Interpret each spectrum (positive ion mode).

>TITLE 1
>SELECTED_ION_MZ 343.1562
97.8784 4
105.0361 14
133.1105 4
138.8565 3
139.1120 3
149.0967 3
163.0779 100 "C10H11O2+"
164.0809 10
181.0576 3
183.1023 3
211.1112 3
217.0559 3
246.0587 6
271.1149 4
-> [M+H]+ of C20H22O5; best candidate, uncertain: Di(propylene glycol) dibenzoate, CC(COCC(C)OC(=O)c1ccccc1)OC(=O)c1ccccc1. Estimated probability 0.62. Eluted at 1.5 min.
Possible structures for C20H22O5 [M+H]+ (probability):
- Di(propylene glycol) dibenzoate, CC(COCC(C)OC(=O)c1ccccc1)OC(=O)c1ccccc1 0.62
- 2-(2-benzoyloxypropoxy)propyl benzoate, CC(COC(=O)c1ccccc1)OCC(C)OC(=O)c1ccccc1 0.06
- none of these 0.32

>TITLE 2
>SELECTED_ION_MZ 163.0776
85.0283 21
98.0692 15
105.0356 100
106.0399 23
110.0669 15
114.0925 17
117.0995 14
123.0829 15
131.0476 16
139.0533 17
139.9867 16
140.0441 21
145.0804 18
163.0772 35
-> Ion formula probably C10H11O2+. A better scan would help confirm this. Eluted at 1.5 min.

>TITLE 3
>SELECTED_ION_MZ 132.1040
84.9622 9
86.0979 46 "C5H12N+"
87.1014 21
113.0587 3
115.0734 10
132.1044 100 "C6H14NO2+ (precursor)"
-> Ion C6H14NO2+, likely [M+H]+ of C6H13NO2; structure open. Class: Carboxylic acids and derivatives. Estimated probability 0.81. Eluted at 1.5 min.
Possible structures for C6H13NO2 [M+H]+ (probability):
- Leucine, CC(C)CC(N)C(=O)O 0.26
- none of these 0.74

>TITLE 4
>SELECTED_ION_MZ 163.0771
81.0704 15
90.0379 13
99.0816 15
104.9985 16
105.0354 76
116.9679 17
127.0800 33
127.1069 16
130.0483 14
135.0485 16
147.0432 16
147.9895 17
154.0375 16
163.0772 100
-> Ion formula probably C10H11O2+. A better scan would help confirm this. Eluted at 1.5 min.

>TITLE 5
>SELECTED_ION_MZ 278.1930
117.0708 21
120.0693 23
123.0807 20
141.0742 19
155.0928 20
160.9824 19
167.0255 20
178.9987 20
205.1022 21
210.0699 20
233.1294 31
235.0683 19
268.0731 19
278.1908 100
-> Ion formula probably C20H24N+. A better scan would help confirm this. Some main peaks are unassigned, so the spectrum may be mixed. Eluted at 1.6 min.

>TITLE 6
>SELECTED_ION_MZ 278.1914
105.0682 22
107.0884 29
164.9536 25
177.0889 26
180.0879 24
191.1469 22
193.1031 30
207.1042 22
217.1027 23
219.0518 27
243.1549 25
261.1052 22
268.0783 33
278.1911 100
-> Ion formula probably C20H24N+. A better scan would help confirm this. Some main peaks are unassigned, so the spectrum may be mixed. Eluted at 1.6 min.

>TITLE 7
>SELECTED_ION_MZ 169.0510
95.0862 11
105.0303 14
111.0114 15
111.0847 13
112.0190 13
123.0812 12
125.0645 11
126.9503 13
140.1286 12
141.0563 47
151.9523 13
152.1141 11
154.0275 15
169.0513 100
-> Ion formula probably C8H9O4+. Eluted at 1.6 min.

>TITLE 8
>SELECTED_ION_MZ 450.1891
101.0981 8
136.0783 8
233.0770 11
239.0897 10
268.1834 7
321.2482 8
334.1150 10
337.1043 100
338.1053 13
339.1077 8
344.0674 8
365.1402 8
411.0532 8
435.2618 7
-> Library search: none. Formula candidates: C17H34NNaO9P+, score 0.24. Eluted at 1.6 min.

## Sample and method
Sample origin: Homo sapiens
Mass spectrometer: maXis
Preparation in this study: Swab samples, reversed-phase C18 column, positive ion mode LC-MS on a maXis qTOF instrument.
Material: skin swab, head
Method: C18 column, positive mode, maXis
Data set: Surferbiome Morocco
MassIVE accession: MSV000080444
